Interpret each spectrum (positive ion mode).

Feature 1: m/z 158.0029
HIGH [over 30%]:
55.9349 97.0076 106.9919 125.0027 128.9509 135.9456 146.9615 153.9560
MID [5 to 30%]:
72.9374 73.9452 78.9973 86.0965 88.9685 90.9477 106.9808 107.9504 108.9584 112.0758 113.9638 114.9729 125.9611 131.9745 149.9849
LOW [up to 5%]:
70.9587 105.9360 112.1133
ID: Likely inorganic or metal-containing ion. Estimated probability 0.80. Retention 109 s.

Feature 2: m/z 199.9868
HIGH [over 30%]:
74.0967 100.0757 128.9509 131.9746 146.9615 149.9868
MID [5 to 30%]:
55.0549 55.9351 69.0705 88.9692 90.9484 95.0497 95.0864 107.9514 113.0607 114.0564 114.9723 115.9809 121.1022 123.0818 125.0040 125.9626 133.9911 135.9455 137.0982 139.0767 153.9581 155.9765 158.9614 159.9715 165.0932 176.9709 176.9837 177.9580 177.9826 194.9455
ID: Likely inorganic or metal-containing ion. Estimated probability 0.80. Retention 109 s.

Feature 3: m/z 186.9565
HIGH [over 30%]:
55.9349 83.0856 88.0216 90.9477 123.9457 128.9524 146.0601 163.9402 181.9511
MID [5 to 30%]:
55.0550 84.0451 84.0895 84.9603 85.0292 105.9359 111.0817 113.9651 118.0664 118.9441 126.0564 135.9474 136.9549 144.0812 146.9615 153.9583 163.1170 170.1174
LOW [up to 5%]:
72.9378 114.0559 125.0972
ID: Reads as iron adduct ion (FeC4H5NO4+). Estimated probability 0.97. Retention 109 s.

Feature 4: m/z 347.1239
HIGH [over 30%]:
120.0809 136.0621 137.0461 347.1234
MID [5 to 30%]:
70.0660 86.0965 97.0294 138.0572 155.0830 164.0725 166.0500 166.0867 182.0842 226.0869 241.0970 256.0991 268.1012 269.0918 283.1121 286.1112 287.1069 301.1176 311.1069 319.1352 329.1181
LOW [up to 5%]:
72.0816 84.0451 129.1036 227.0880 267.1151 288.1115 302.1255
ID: Tentative composition C17H19N2O6+. Estimated probability 0.63. Retention 110 s.
Possible structures for C17H18N2O6 [M+H]+ (probability): Miraxanthin V, O=C(O)C1=CC(=CC=NCCc2ccc(O)c(O)c2)CC(C(=O)O)N1 (0.18); O=Cc1cc(CCC(=O)O)c(Cc2[nH]c(C=O)cc2CCC(=O)O)[nH]1 (0.05); O=C(O)C(Cc1ccccc1)NC(=O)C1C(=CCO)OC2CC(=O)N21 (in silico) (0.04); other (0.73)
Peak assignments: 70.0660 C4H8N+; 72.0816 C4H10N+; 84.0451 C4H6NO+; 86.0965 C5H12N+; 97.0294 C5H5O2+; 120.0809 C8H10N+; 136.0621 C7H8N2O+•; 137.0461 C7H7NO2+•; 166.0500 C8H8NO3+; 166.0867 C9H12NO2+; 182.0842 C12H10N2+•; 226.0869 C14H12NO2+; 241.0970 C14H13N2O2+; 269.0918 C15H13N2O3+; 301.1176 C16H17N2O4+; 347.1234 C17H19N2O6+ precursor

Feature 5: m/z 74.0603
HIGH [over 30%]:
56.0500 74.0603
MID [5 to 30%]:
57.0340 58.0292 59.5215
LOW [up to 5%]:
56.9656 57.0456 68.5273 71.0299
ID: C3H8NO+; most likely C3H7NO as [M+H]+. No structure assigned. Estimated probability 0.97. Retention 111 s.
Possible structures for C3H7NO [M+H]+ (probability): Aminoacetone, CC(=O)CN (0.38); Propanamide, CCC(N)=O (0.04); 3-Aminopropanal, NCCC=O (0.03); other (0.55)
Peak assignments: 56.0500 C3H6N+; 57.0340 C3H5O+; 58.0292 C2H4NO+; 74.0603 C3H8NO+ precursor

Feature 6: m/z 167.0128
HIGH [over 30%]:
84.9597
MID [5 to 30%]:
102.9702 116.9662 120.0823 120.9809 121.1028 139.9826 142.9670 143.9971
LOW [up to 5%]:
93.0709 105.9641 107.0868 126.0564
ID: Reads as calcium adduct ion (CaC5H7N2O2+). Estimated probability 0.86. Retention 112 s.

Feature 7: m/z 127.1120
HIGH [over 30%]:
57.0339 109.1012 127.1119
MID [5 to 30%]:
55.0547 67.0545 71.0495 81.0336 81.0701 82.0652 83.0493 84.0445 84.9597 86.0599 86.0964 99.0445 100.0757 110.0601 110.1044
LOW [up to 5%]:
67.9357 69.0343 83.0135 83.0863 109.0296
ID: C8H15O+; most likely C8H14O as [M+H]+. No structure assigned. Estimated probability 0.73. Retention 112 s.
Possible structures for C8H14O [M+H]+ (probability): octenal, CCCCCC=CC=O (0.47); Oct-1-en-3-one, C=CC(=O)CCCCC (0.05); 5-methylhept-2-enal, CCC(C)CC=CC=O (0.04); 4-ethylhex-2-enal, CCC(C=CC=O)CC (0.03); other (0.41)
Peak assignments: 55.0547 C4H7+; 57.0339 C3H5O+; 67.0545 C5H7+; 69.0343 C4H5O+; 71.0495 C4H7O+; 81.0701 C6H9+; 83.0493 C5H7O+; 83.0863 C6H11+; 109.1012 C8H13+; 127.1119 C8H15O+ precursor

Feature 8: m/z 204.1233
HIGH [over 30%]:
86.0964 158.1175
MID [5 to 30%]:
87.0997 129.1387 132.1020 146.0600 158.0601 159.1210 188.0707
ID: Composition C9H18NO4+; not identified further. A better scan would help confirm this. Estimated probability 0.98. Retention 113 s.
Peak assignments: 86.0964 C5H12N+; 132.1020 C6H14NO2+; 158.1175 C8H16NO2+

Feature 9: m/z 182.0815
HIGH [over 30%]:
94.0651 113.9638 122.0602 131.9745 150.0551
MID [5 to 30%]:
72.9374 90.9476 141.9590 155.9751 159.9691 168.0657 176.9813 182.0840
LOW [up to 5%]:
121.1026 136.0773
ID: C9H12NO3+; most likely C9H11NO3 as [M+H]+. No structure assigned. Some main peaks are unassigned, so the spectrum may be mixed. Retention 116 s.

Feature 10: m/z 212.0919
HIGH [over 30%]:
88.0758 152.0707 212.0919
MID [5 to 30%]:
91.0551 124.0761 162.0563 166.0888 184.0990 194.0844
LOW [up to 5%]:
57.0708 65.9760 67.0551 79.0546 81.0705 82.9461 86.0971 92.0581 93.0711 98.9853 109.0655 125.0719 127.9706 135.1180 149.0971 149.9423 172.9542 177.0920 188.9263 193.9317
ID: C10H14NO4+; most likely C10H13NO4 as [M+H]+. No structure assigned. Estimated probability 0.77. Retention 117 s.
Peak assignments: 57.0708 C4H9+; 67.0551 C5H7+; 79.0546 C6H7+; 81.0705 C6H9+; 88.0758 C4H10NO+; 91.0551 C7H7+; 109.0655 C7H9O+; 124.0761 C7H10NO+; 152.0707 C8H10NO2+; 212.0919 C10H14NO4+ precursor

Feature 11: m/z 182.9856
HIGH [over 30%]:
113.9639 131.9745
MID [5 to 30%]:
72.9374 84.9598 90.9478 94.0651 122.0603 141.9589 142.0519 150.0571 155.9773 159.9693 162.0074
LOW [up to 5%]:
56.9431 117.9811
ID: Likely inorganic or metal-containing ion. Estimated probability 0.80. Retention 118 s.

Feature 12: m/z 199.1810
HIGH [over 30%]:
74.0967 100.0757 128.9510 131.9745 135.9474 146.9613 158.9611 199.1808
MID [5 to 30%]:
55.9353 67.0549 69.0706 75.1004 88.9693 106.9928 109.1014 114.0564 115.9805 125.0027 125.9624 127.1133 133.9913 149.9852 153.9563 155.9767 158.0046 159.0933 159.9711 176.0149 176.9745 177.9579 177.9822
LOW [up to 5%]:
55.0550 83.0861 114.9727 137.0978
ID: C11H23N2O+; most likely C11H22N2O as [M+H]+. No structure assigned. Some main peaks are unassigned, so the spectrum may be mixed. Retention 119 s.

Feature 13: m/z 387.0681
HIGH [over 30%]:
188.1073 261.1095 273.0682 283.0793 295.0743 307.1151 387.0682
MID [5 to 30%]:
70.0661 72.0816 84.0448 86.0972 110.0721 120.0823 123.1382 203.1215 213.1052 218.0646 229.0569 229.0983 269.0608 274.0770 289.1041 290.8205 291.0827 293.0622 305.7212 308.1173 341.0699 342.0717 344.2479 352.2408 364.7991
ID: Small ions: 86.0972 C5H12N+, 84.0448 C4H6NO+, 72.0816 C4H10N+, 70.0661 C4H8N+. Retention 121 s.

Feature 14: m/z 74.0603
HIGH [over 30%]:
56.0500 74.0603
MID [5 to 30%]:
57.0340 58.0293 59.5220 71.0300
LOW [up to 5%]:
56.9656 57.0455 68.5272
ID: C3H8NO+; most likely C3H7NO as [M+H]+. No structure assigned. Estimated probability 0.94. Retention 121 s.
Possible structures for C3H7NO [M+H]+ (probability): Aminoacetone, CC(=O)CN (0.42); Acetone oxime, CC(C)=NO (0.06); N-Methylacetamide, CNC(C)=O (0.03); 3-Aminopropanal, NCCC=O (0.03); other (0.46)
Peak assignments: 56.0500 C3H6N+; 57.0340 C3H5O+; 58.0293 C2H4NO+; 74.0603 C3H8NO+ precursor

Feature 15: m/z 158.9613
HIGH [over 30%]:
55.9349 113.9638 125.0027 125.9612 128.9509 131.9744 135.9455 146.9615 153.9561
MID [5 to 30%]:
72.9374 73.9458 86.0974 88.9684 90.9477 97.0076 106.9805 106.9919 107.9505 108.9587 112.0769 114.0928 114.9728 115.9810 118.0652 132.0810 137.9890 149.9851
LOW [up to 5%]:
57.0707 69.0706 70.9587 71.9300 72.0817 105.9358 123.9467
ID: Likely inorganic or metal-containing ion. Estimated probability 0.80. Retention 121 s.

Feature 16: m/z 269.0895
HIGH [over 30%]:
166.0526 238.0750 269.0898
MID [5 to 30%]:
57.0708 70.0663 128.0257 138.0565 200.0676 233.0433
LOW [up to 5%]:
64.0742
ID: Composition C13H14N2NaO3+; not identified further. Another ion of the same compound would help confirm this. Retention 123 s.

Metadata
Organism: Mus musculus
MS platform: Q-Exactive
Preparation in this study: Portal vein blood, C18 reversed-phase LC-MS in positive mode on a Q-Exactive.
Latitude and longitude as deposited: 32.84 N, 117.26 W
Treatment: air (control)
Time: 8 weeks
Medium: high-fat diet
Material: portal vein blood
Method: C18 reversed-phase, positive mode, Q-Exactive
Genotype: LDLR knockout
Data set: Mouse Blood Metabolites
Keywords: Mouse, Blood
MassIVE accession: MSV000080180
